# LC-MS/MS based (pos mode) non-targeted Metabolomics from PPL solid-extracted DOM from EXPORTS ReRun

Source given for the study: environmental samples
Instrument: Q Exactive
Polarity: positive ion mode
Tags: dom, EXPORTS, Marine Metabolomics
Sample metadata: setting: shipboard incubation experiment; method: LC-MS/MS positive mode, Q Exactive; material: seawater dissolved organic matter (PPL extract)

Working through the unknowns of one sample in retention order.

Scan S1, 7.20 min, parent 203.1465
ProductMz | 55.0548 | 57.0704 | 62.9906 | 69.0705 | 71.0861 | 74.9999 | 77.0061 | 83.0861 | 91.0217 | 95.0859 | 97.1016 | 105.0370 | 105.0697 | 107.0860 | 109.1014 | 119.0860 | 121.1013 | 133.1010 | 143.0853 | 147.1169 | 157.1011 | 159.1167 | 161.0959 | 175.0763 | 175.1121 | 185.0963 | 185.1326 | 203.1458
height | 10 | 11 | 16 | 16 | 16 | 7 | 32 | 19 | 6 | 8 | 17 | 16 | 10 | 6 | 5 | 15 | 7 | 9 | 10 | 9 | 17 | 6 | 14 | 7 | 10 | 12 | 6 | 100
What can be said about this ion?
Ion formula probably C11H23OS+.
Assigned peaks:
- 203.1458 C11H23OS+ (precursor)
- 121.1013 C9H13+ (loss of C2H10OS)
- 109.1014 C8H13+ (loss of C3H10OS)
- 107.0860 C8H11+ (loss of C3H12OS)
- 105.0370 C4H9OS+ (loss of C7H14)
- 97.1016 C7H13+
- 95.0859 C7H11+
- 91.0217 C3H7OS+
- 83.0861 C6H11+
- 77.0061 C2H5OS+
- 71.0861 C5H11+
- 69.0705 C5H9+
- 62.9906 CH3OS+
- 57.0704 C4H9+
- 55.0548 C4H7+
Candidates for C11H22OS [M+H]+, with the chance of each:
- CCCCCCCCCCC=S=O (in silico): 17%
- none of these: 83%

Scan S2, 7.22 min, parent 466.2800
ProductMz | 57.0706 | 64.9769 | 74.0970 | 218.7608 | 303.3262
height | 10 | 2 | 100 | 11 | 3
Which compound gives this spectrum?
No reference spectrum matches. Ranked ion formulas (unconfirmed): C25H40NO7+ (score 0.26, explains 45%). Small ions: 74.0970 C4H12N+.

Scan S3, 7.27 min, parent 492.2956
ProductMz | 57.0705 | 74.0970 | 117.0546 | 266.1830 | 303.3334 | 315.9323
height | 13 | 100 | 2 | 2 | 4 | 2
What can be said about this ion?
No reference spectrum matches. Ranked ion formulas (unconfirmed): C27H42NO7+ (score 0.53, explains 60%). If C27H42NO7+: fragment formulas: 74.0970 C4H12N+, 57.0705 C4H9+.

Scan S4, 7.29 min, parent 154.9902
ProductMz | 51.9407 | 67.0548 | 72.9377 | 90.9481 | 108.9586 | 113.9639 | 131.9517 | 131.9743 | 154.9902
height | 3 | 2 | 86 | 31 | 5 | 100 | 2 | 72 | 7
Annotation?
Reads as inorganic or metal-containing ion.

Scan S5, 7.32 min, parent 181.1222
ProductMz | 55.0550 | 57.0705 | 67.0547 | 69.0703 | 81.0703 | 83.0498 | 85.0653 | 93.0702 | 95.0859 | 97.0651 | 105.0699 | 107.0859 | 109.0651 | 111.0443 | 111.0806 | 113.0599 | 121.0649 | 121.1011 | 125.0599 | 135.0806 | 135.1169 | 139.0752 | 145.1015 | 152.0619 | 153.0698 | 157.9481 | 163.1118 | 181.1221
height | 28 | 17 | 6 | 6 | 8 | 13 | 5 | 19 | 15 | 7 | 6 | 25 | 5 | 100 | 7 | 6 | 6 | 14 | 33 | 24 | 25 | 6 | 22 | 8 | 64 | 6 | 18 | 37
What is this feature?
Likely formula C11H16O2 ([M+H]+, ion C11H17O2+).
Assigned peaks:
- 181.1221 C11H17O2+ (precursor)
- 163.1118 C11H15O+ (loss of H2O)
- 145.1015 C11H13+ (loss of 2 H2O)
- 139.0752 C8H11O2+ (loss of C3H6)
- 135.1169 C10H15+ (loss of CH2O2)
- 135.0806 C9H11O+ (loss of C2H6O)
- 125.0599 C7H9O2+ (loss of C4H8)
- 121.1011 C9H13+ (loss of C2H4O2)
- 121.0649 C8H9O+ (loss of C3H8O)
- 113.0599 C6H9O2+ (loss of C5H8)
- 111.0806 C7H11O+ (loss of C4H6O)
- 111.0443 C6H7O2+ (loss of C5H10)
- 109.0651 C7H9O+ (loss of C4H8O)
- 107.0859 C8H11+ (loss of C3H6O2)
- 105.0699 C8H9+ (loss of C3H8O2)
- 97.0651 C6H9O+ (loss of C5H8O)
- 95.0859 C7H11+ (loss of C4H6O2)
- 93.0702 C7H9+ (loss of C4H8O2)
- 85.0653 C5H9O+ (loss of C6H8O)
- 83.0498 C5H7O+ (loss of C6H10O)
- 81.0703 C6H9+
- 69.0703 C5H9+
- 67.0547 C5H7+
- 57.0705 C4H9+
- 55.0550 C4H7+

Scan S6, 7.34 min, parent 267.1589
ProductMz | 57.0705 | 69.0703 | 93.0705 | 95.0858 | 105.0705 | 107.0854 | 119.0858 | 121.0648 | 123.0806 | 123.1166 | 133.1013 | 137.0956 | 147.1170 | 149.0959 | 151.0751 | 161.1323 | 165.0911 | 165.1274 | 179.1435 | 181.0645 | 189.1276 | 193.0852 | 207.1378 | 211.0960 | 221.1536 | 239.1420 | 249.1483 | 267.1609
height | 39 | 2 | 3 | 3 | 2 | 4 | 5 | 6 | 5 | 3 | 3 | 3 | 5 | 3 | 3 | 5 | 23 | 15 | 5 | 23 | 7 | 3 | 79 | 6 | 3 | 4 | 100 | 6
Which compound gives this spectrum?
Likely formula C15H22O4 ([M+H]+, ion C15H23O4+).
Assigned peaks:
- 267.1609 C15H23O4+ (precursor)
- 249.1483 C15H21O3+ (loss of H2O)
- 211.0960 C11H15O4+ (loss of C4H8)
- 207.1378 C13H19O2+ (loss of C2H4O2)
- 189.1276 C13H17O+ (loss of C2H6O3)
- 179.1435 C12H19O+ (loss of C3H4O3)
- 165.1274 C11H17O+
- 165.0911 C10H13O2+
- 161.1323 C12H17+
- 147.1170 C11H15+
- 123.0806 C8H11O+
- 121.0648 C8H9O+
- 119.0858 C9H11+
- 57.0705 C4H9+

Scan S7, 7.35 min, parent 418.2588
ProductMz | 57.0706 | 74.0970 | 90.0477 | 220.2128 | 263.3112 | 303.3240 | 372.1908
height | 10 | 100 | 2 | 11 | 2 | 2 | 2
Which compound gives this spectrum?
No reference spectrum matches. Ranked ion formulas (unconfirmed): C24H36NO5+ (score 0.44, explains 44%). Small ions: 74.0970 C4H12N+.

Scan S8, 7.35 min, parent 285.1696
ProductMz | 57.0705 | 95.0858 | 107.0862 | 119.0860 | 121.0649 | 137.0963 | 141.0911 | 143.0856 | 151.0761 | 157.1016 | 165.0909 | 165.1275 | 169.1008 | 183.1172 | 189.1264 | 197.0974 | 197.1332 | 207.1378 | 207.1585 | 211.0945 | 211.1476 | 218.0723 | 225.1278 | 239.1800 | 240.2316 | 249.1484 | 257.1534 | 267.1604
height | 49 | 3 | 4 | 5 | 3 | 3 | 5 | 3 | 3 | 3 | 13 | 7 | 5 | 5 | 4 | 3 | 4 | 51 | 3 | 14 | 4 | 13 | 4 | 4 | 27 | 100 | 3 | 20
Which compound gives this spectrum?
Likely formula C15H24O5 ([M+H]+, ion C15H25O5+).
Assigned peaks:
- 267.1604 C15H23O4+ (loss of H2O)
- 249.1484 C15H21O3+ (loss of 2 H2O)
- 207.1378 C13H19O2+ (loss of C2H6O3)
- 183.1172 C14H15+
- 169.1008 C13H13+
- 165.1275 C11H17O+
- 165.0909 C10H13O2+
- 141.0911 C8H13O2+
- 119.0860 C9H11+
- 57.0705 C4H9+

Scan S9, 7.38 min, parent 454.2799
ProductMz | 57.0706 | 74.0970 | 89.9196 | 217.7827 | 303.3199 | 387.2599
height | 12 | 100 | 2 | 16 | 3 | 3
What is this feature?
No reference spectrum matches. Ranked ion formulas (unconfirmed): C24H40NO7+ (score 0.28, explains 40%). Small ions: 74.0970 C4H12N+.

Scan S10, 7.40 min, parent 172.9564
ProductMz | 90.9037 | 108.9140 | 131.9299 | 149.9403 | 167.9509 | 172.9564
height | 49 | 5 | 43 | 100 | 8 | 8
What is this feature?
Reads as inorganic or metal-containing ion.

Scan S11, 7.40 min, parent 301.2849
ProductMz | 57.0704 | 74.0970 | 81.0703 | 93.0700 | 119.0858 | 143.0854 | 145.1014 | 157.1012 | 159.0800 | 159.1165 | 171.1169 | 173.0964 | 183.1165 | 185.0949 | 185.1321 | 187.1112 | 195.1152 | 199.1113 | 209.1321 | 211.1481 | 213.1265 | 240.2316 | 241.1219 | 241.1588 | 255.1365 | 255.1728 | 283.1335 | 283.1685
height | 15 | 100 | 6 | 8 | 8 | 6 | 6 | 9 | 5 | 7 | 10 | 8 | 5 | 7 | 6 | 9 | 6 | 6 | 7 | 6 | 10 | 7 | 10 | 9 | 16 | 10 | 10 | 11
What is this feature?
Ion formula probably C17H37N2O2+. A better scan would help confirm this.
Assigned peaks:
- 159.1165 C12H15+
- 145.1014 C11H13+
- 119.0858 C9H11+
- 93.0700 C7H9+
- 81.0703 C6H9+
- 74.0970 C4H12N+
- 57.0704 C4H9+

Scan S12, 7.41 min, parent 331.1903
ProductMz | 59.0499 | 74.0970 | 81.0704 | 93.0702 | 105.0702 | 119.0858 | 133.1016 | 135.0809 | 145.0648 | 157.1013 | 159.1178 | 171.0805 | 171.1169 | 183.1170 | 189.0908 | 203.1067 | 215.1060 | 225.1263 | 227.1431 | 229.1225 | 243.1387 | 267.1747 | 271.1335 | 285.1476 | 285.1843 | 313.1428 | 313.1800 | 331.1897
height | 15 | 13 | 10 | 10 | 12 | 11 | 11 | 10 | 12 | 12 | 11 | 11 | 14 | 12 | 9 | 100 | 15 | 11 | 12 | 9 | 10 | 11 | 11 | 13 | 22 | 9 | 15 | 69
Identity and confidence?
Tentatively 15-Hydroxy-7-oxodehydroabietic acid, CC(C)(O)c1ccc2c(c1)C(=O)CC1C(C)(C(=O)O)CCCC21C (C20H26O4, [M+H]+).
Assigned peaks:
- 331.1897 C20H27O4+ (precursor)
- 313.1800 C20H25O3+ (loss of H2O)
- 271.1335 C17H19O3+ (loss of C3H8O)
- 267.1747 C19H23O+ (loss of CH2O2 + H2O)
- 243.1387 C16H19O2+ (loss of C4H8O2)
- 229.1225 C15H17O2+
- 227.1431 C16H19O+
- 203.1067 C13H15O2+
- 189.0908 C12H13O2+
- 183.1170 C14H15+
- 171.1169 C13H15+
- 171.0805 C12H11O+
- 159.1178 C12H15+
- 157.1013 C12H13+
- 145.0648 C10H9O+
- 135.0809 C9H11O+
- 133.1016 C10H13+
- 119.0858 C9H11+
- 105.0702 C8H9+
- 93.0702 C7H9+
- 81.0704 C6H9+
- 59.0499 C3H7O+
Candidates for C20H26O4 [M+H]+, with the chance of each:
- 15-Hydroxy-7-oxodehydroabietic acid, CC(C)(O)c1ccc2c(c1)C(=O)CC1C(C)(C(=O)O)CCCC21C: 50%
- CCc1c(C(=O)O)ccc2c1CCC1C(C)(C(=O)O)CCCC21C: 3%
- none of these: 47%

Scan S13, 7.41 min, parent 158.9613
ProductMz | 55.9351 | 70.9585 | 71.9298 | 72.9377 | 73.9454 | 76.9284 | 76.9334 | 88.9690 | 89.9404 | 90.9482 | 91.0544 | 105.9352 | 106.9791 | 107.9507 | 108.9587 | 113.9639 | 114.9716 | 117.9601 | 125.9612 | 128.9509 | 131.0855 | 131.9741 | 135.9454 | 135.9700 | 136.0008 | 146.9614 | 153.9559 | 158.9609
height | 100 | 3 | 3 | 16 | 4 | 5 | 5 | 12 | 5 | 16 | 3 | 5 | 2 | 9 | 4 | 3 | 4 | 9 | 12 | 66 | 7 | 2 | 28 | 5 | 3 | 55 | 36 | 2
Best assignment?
Reads as inorganic or metal-containing ion.

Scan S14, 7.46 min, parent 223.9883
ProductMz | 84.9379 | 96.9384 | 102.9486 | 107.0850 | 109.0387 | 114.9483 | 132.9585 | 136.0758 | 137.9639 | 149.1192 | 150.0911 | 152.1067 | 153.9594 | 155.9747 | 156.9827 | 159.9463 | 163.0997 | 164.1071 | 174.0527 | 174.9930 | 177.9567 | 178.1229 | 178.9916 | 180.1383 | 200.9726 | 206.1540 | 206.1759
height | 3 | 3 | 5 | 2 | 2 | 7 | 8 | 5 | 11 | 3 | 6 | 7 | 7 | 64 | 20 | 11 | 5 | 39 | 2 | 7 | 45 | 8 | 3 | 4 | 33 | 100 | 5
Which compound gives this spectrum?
Reads as inorganic or metal-containing ion.

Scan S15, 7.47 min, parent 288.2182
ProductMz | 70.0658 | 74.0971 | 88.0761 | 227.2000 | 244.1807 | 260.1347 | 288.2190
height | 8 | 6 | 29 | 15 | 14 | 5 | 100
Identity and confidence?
Ion formula probably C15H30NO4+.
Assigned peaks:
- 288.2190 C15H30NO4+ (precursor)
- 88.0761 C4H10NO+
- 74.0971 C4H12N+
- 70.0658 C4H8N+
